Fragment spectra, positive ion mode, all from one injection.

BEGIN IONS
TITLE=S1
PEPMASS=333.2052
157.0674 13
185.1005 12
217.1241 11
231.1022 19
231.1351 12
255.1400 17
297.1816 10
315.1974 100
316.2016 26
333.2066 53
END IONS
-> Ion C20H29O4+, likely [M+H]+ of C20H28O4; structure open. It comes off at 4.8 min.

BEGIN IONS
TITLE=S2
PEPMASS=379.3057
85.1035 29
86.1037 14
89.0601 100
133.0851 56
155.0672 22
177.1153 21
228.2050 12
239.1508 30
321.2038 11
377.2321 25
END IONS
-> Ion formula C20H43O6+; adduct and structure open. It comes off at 4.6 min.

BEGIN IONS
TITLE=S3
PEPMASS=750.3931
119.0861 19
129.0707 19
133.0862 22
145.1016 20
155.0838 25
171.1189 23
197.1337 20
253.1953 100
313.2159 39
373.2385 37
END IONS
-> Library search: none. No confident formula. Low-mass fragments fit 145.1016 C11H13+, 133.0862 C6H13O3+, 129.0707 C10H9+, 119.0861 C9H11+. Commonly read as 133.0862 (polyethylene glycol unit), though other structures fit. It comes off at 4.5 min.

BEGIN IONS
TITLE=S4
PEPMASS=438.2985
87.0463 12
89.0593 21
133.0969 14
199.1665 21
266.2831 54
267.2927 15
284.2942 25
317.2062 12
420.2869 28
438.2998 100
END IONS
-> Ion formula C21H45NO6P+; adduct and structure open. It comes off at 4.9 min.

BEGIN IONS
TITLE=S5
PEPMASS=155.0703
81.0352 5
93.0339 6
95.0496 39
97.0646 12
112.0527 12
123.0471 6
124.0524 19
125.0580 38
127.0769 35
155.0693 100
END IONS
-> Ion formula C8H11O3+; adduct and structure open. May be an in-source fragment. It comes off at 4.6 min.

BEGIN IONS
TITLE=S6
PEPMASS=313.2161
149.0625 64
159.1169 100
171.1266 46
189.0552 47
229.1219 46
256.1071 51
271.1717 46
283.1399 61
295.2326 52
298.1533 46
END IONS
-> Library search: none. No confident formula. Low-mass fragments fit 159.1169 C12H15+. It comes off at 4.2 min.

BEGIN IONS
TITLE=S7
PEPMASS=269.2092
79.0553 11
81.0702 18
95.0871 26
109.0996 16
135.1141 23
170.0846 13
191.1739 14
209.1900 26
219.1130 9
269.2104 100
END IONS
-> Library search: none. No confident formula. It comes off at 4.6 min.

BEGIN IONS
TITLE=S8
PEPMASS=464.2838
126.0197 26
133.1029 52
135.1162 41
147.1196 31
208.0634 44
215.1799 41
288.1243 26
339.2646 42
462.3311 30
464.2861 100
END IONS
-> Tentative composition C26H42NO4S+. It comes off at 4.2 min.

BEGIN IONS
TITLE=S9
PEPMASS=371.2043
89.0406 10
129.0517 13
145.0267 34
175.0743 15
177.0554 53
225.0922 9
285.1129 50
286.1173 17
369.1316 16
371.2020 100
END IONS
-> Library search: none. No confident formula. It comes off at 4.1 min.

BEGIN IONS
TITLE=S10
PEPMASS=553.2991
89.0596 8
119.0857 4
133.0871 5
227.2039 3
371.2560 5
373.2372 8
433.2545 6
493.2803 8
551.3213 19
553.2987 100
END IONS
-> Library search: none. No confident formula. Losses from the precursor: C2H4O2 to 493.2803, C6H12O6 to 373.2372. Low-mass fragments fit 119.0857 C9H11+, 89.0596 C4H9O2+. Commonly read as 89.0596 (polyethylene glycol unit), though other structures fit. It comes off at 4.8 min.

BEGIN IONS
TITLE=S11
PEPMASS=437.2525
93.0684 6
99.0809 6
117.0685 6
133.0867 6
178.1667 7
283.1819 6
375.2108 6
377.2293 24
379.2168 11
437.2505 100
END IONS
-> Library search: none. No confident formula. Low-mass fragments fit 133.0867 C6H13O3+, 99.0809 C6H11O+. Commonly read as 133.0867 (polyethylene glycol unit), though other structures fit. It comes off at 4.5 min.

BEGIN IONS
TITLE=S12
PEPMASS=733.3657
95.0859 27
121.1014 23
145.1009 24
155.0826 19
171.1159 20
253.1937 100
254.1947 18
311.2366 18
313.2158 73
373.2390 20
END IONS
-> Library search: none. No confident formula. Low-mass fragments fit 145.1009 C11H13+, 121.1014 C9H13+, 95.0859 C7H11+. It comes off at 4.5 min.

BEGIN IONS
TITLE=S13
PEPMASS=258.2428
110.0400 3
136.9301 3
212.2384 10 C14H30N+ loss of CH2O2
223.8187 3
230.2479 49 C14H32NO+ loss of CO
231.2443 4
237.2147 2
240.2360 15
243.3067 3
258.2425 100 C15H32NO2+ (precursor)
END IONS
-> Tentative composition C15H32NO2+. This ion alone may not settle the call. It comes off at 4.7 min.

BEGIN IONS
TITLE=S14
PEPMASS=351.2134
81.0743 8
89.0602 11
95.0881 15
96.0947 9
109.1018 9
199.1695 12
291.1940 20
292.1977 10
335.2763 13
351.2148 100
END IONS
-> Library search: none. No confident formula. Low-mass fragments fit 109.1018 C8H13+, 89.0602 C4H9O2+. Commonly read as 89.0602 (polyethylene glycol unit), though other structures fit. It comes off at 4.6 min.

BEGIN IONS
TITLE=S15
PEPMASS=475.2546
93.0700 10 C7H9+
105.0699 12 C8H9+
107.0854 6 C8H11+
119.0854 22 C9H11+
133.1003 20
145.1036 6
175.1483 100 C13H19+
176.1514 9
215.1801 7 C16H23+
233.1871 11
END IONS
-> Tentative composition C23H39O10+. This ion alone may not settle the call. It comes off at 4.0 min.

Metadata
Source: Homo sapiens
Instrument: maXis
Study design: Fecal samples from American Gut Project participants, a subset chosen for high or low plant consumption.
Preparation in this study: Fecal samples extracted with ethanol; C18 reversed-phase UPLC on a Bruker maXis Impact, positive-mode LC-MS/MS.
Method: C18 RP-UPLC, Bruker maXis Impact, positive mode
Extract: ethanol
Material: feces
Title: AGP high/low plant consumption subset
Repository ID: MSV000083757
